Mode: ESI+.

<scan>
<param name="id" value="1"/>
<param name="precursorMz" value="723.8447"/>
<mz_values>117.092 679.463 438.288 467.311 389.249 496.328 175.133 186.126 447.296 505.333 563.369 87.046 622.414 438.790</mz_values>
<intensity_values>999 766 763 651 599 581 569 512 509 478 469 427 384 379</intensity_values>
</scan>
Low-mass fragments fit 117.092 C6H13O2+. Retention 10.1 min.

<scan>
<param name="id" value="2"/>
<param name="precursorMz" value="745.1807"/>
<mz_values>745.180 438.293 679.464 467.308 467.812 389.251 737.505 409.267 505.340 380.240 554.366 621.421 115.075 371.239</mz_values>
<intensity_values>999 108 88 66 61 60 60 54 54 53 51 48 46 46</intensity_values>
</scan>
Low-mass fragments fit 115.075 C6H11O2+. Retention 11.2 min.

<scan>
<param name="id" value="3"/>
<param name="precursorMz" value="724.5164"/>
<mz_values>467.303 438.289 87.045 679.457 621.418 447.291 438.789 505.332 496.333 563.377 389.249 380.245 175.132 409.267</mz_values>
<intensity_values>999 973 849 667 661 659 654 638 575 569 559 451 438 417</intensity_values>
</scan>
Losses from the precursor: C2H7N to 679.457. Retention 10.2 min.

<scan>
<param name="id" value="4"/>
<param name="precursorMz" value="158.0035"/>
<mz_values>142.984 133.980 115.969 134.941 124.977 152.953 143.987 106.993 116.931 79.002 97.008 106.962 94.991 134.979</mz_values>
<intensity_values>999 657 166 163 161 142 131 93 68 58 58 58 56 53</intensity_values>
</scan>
Reads as inorganic or metal-containing ion. Confidence 0.80. Retention 0.7 min.

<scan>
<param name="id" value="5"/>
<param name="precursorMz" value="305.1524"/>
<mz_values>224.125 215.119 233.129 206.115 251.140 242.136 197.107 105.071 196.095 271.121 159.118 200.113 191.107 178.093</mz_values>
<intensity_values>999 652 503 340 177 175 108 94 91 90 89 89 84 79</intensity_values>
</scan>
Unassigned. Retention 5.1 min.

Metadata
Source: Mus musculus
Acquired on: maXis
Study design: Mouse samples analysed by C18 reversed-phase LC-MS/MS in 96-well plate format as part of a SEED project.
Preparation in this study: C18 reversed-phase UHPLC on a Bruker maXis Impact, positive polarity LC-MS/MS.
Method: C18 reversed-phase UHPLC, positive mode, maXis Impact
Data set: SEED - select analysis files
